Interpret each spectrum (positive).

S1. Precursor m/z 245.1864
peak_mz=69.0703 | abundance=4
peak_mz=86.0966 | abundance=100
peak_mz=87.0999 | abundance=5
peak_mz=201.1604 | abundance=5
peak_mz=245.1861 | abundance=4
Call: [M+H]+ of C12H24N2O3; a weak lead is H-Leu-Ile-OH, CCC(C)C(NC(=O)C(N)CC(C)C)C(=O)O or something close to it. Confidence 0.51. RT = 1.4 min.
Annotated peaks: m/z 245.1861 C12H25N2O3+ (precursor); m/z 201.1604 C10H21N2O2+ loss of C2H4O; m/z 86.0966 C5H12N+; m/z 69.0703 C5H9+
Chance of each structure for C12H24N2O3 [M+H]+: Isoleucylisoleucine, CCC(C)C(N)C(=O)NC(C(=O)O)C(C)CC, p=0.06; Leucylleucine, CC(C)CC(N)C(=O)NC(CC(C)C)C(=O)O, p=0.05; H-Leu-Ile-OH, CCC(C)C(NC(=O)C(N)CC(C)C)C(=O)O, p=0.05; H-Ile-Leu-OH, CCC(C)C(N)C(=O)NC(CC(C)C)C(=O)O, p=0.04; other, p=0.80

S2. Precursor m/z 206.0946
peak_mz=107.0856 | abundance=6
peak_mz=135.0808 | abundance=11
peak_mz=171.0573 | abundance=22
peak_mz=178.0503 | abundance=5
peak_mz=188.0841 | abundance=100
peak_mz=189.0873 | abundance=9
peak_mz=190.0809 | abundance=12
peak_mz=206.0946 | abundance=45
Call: Tentative composition C9H17ClNO2+. Confidence 0.72. RT = 1.5 min.
Annotated peaks: m/z 206.0946 C9H17ClNO2+ (precursor); m/z 188.0841 C9H15ClNO+ loss of H2O; m/z 171.0573 C9H12ClO+ loss of H2O + NH3; m/z 107.0856 C8H11+ loss of CH6ClNO2

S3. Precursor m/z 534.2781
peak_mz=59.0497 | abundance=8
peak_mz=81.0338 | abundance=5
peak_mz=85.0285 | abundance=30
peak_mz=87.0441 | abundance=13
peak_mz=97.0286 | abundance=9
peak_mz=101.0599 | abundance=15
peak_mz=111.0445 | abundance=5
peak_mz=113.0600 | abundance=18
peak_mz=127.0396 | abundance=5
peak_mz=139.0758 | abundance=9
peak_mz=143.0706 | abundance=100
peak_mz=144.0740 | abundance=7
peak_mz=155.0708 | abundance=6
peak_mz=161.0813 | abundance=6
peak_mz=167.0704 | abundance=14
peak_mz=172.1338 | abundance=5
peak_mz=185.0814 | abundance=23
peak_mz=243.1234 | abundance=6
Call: Tentative composition C21H44NO14+. Confidence 0.66. RT = 1.5 min.
Annotated peaks: m/z 243.1234 C12H19O5+; m/z 185.0814 C9H13O4+; m/z 172.1338 C9H18NO2+; m/z 167.0704 C9H11O3+; m/z 161.0813 C7H13O4+; m/z 155.0708 C8H11O3+; m/z 143.0706 C7H11O3+; m/z 139.0758 C8H11O2+; m/z 127.0396 C6H7O3+; m/z 113.0600 C6H9O2+; m/z 111.0445 C6H7O2+; m/z 101.0599 C5H9O2+; m/z 97.0286 C5H5O2+; m/z 87.0441 C4H7O2+; m/z 85.0285 C4H5O2+; m/z 81.0338 C5H5O+; m/z 59.0497 C3H7O+

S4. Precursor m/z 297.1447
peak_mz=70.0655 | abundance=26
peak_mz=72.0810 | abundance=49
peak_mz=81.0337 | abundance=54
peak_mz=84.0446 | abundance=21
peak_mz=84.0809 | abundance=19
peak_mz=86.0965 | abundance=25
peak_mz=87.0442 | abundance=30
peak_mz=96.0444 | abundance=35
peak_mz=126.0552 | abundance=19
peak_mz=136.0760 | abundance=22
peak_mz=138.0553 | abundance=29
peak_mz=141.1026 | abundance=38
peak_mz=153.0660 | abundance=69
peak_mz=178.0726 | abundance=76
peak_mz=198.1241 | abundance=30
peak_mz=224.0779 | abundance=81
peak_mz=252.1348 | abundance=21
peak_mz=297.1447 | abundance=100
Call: Tentative composition C14H21N2O5+. This spectrum alone may not be enough to confirm it. Confidence 0.65. RT = 1.5 min.
Annotated peaks: m/z 297.1447 C14H21N2O5+ (precursor); m/z 153.0660 C7H9N2O2+; m/z 141.1026 C7H13N2O+; m/z 138.0553 C7H8NO2+; m/z 136.0760 C8H10NO+; m/z 126.0552 C6H8NO2+; m/z 96.0444 C5H6NO+; m/z 87.0442 C4H7O2+; m/z 86.0965 C5H12N+; m/z 84.0809 C5H10N+; m/z 84.0446 C4H6NO+; m/z 81.0337 C5H5O+; m/z 72.0810 C4H10N+; m/z 70.0655 C4H8N+

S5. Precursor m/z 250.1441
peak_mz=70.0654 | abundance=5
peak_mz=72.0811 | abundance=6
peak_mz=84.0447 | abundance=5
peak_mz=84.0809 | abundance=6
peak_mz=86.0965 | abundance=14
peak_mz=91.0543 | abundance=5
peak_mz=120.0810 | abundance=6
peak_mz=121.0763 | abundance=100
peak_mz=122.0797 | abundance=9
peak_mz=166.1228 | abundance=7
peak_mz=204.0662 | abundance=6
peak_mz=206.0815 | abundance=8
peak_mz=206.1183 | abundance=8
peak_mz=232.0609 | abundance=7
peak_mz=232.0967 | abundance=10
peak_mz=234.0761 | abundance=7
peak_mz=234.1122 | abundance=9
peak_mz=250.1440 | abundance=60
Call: Tentative composition C14H20NO3+. RT = 1.5 min

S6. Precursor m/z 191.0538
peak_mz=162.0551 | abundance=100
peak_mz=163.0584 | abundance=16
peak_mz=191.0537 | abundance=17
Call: Tentatively Kynurenic acid, O=C(O)c1cc(=O)c2ccccc2[nH]1 (C10H7NO3, [M+H]+). What was isolated is the M+1 isotope of that ion. Confidence 0.69. RT = 1.6 min

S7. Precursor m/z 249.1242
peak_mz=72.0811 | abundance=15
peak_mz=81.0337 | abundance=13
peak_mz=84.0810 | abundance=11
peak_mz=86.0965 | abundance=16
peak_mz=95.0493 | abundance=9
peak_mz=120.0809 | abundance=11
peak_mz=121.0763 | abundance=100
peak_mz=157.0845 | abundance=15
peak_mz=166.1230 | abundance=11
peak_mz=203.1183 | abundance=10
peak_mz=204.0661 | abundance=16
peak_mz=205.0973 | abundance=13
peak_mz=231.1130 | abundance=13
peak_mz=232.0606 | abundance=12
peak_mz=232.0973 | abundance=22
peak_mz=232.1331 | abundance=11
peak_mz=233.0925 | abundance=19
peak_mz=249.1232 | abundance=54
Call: Tentative composition C13H17N2O3+. This scan alone may not settle the call. Confidence 0.53. RT = 1.6 min.
Annotated peaks: m/z 249.1232 C13H17N2O3+ (precursor); m/z 233.0925 C12H13N2O3+ loss of CH4; m/z 232.0973 C13H14NO3+ loss of NH3; m/z 231.1130 C13H15N2O2+ loss of H2O; m/z 205.0973 C11H13N2O2+ loss of C2H4O; m/z 204.0661 C11H10NO3+ loss of C2H7N; m/z 203.1183 C12H15N2O+ loss of CH2O2; m/z 166.1230 C10H16NO+ loss of C3HNO2; m/z 121.0763 C7H9N2+; m/z 120.0809 C8H10N+; m/z 95.0493 C6H7O+; m/z 86.0965 C5H12N+; m/z 84.0810 C5H10N+; m/z 81.0337 C5H5O+; m/z 72.0811 C4H10N+

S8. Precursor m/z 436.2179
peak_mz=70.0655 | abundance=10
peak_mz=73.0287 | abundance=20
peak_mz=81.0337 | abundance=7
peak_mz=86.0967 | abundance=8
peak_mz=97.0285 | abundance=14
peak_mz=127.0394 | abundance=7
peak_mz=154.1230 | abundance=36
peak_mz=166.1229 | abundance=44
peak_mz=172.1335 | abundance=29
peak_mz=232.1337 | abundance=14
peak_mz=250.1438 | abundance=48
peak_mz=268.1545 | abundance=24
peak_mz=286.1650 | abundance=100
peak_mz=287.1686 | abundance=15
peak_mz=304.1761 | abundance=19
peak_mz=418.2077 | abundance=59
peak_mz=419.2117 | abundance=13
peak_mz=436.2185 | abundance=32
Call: Likely formula C19H33NO10 ([M+H]+, ion C19H34NO10+). Confidence 0.90. RT = 1.6 min.
Annotated peaks: m/z 436.2185 C19H34NO10+ (precursor); m/z 418.2077 C19H32NO9+ loss of H2O; m/z 304.1761 C14H26NO6+; m/z 286.1650 C14H24NO5+; m/z 268.1545 C14H22NO4+; m/z 232.1337 C14H18NO2+; m/z 172.1335 C9H18NO2+; m/z 166.1229 C10H16NO+; m/z 154.1230 C9H16NO+; m/z 127.0394 C6H7O3+; m/z 97.0285 C5H5O2+; m/z 86.0967 C5H12N+; m/z 81.0337 C5H5O+; m/z 73.0287 C3H5O2+; m/z 70.0655 C4H8N+

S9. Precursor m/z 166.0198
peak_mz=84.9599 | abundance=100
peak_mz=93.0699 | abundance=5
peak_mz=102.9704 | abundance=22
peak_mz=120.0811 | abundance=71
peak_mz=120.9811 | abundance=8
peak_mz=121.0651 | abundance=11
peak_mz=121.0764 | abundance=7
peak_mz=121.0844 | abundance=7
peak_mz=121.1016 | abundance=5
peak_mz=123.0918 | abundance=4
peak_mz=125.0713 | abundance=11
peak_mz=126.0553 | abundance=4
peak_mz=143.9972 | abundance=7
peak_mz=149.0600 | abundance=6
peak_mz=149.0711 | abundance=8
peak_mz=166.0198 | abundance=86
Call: Reads as inorganic or metal-containing ion. Confidence 0.80. RT = 1.7 min

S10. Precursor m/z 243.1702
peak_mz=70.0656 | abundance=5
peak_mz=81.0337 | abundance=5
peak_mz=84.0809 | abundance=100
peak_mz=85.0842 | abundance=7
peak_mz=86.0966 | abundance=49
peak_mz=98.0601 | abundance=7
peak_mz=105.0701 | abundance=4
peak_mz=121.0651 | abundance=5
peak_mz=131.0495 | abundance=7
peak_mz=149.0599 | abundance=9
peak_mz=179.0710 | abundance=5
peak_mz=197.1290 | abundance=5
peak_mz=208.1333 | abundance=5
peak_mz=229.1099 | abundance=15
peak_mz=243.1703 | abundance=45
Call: Likely formula C12H22N2O3 ([M+H]+, ion C12H23N2O3+). Confidence 0.82. RT = 1.7 min.
Annotated peaks: m/z 243.1703 C12H23N2O3+ (precursor); m/z 208.1333 C12H18NO2+ loss of H2O + NH3; m/z 197.1290 C10H17N2O2+ loss of C2H6O; m/z 131.0495 C9H7O+; m/z 121.0651 C8H9O+; m/z 105.0701 C8H9+; m/z 98.0601 C5H8NO+; m/z 86.0966 C5H12N+; m/z 84.0809 C5H10N+; m/z 81.0337 C5H5O+; m/z 70.0656 C4H8N+

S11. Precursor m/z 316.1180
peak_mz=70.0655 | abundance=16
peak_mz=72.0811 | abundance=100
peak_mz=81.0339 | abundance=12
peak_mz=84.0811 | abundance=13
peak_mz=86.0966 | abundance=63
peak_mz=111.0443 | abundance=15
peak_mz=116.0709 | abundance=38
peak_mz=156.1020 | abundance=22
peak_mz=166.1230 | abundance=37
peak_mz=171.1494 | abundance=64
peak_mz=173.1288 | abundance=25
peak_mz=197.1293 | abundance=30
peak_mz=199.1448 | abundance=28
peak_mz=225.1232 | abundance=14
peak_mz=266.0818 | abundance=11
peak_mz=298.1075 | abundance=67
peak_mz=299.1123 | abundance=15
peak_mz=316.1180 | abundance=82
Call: Precursor loses H2O to 298.1075. Low-mass fragments fit 173.1288 C8H17N2O2+, 171.1494 C9H19N2O+, 116.0709 C5H10NO2+, 111.0443 C6H7O2+, 86.0966 C5H12N+, 84.0811 C5H10N+, 81.0339 C5H5O+, 72.0811 C4H10N+, 70.0655 C4H8N+. Often a marker: 86.0966 (leucine or isoleucine immonium), 70.0655 (proline immonium); isomers are possible. RT = 1.7 min

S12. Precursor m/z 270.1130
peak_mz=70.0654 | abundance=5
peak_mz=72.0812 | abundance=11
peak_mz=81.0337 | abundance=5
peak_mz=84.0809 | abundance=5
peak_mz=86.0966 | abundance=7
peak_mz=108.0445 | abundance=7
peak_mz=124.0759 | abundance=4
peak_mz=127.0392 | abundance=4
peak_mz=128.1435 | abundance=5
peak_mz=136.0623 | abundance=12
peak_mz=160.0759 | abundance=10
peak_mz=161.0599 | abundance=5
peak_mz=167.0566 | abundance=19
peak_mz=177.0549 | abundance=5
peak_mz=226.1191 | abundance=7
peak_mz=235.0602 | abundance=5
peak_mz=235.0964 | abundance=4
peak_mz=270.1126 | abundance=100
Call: Tentative composition C16H16NO3+. Another ion of the same compound would help confirm this. RT = 1.8 min

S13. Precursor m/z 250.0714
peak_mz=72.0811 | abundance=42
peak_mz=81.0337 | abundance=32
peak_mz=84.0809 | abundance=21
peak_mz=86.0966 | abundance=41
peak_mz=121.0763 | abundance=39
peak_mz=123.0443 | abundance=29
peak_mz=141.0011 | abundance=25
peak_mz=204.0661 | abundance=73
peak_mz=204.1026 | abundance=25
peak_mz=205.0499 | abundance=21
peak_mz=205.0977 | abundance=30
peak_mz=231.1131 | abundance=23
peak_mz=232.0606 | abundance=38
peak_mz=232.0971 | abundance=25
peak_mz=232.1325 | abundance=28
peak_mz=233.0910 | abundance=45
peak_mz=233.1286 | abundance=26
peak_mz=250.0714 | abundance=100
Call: The ion is C12H12NO5+. RT = 1.8 min

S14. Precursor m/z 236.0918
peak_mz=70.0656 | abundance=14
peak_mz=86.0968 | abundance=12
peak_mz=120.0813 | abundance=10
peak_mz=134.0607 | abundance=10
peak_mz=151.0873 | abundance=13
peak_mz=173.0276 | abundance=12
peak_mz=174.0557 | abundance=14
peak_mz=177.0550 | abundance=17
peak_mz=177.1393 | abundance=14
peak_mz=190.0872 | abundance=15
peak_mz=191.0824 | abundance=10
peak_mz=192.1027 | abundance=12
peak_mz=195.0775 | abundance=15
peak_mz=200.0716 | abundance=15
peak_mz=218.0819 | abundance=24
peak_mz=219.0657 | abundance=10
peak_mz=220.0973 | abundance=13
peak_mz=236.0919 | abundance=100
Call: Likely formula C12H13NO4 ([M+H]+, ion C12H14NO4+). Confidence 0.82. RT = 1.8 min.
Annotated peaks: m/z 236.0919 C12H14NO4+ (precursor); m/z 219.0657 C12H11O4+ loss of NH3; m/z 218.0819 C12H12NO3+ loss of H2O; m/z 200.0716 C12H10NO2+ loss of 2 H2O; m/z 192.1027 C11H14NO2+ loss of CO2; m/z 190.0872 C11H12NO2+ loss of CH2O2; m/z 177.0550 C10H9O3+ loss of C2H5NO; m/z 174.0557 C10H8NO2+ loss of C2H6O2; m/z 134.0607 C8H8NO+; m/z 120.0813 C8H10N+; m/z 70.0656 C4H8N+

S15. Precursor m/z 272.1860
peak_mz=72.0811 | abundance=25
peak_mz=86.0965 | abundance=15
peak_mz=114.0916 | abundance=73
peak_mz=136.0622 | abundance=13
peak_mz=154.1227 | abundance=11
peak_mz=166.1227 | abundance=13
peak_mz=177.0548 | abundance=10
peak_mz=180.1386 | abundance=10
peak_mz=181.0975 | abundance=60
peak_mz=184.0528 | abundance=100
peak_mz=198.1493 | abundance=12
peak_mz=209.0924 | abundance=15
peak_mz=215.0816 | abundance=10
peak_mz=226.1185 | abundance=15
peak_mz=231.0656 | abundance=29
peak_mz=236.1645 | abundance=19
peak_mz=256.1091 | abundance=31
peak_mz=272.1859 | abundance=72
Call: Precursor loses 2 H2O to 236.1645. Low-mass fragments fit 166.1227 C10H16NO+, 154.1227 C9H16NO+, 136.0622 C5H6N5+, 114.0916 C6H12NO+, 86.0965 C5H12N+, 72.0811 C4H10N+. Often a marker: 86.0965 (leucine or isoleucine immonium); isomers are possible. RT = 1.8 min

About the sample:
Source: Homo sapiens
Instrument: Q Exactive
Preparation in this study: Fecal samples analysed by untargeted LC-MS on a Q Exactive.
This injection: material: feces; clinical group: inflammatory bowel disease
Title: IBD Stool Samples Metabolomics
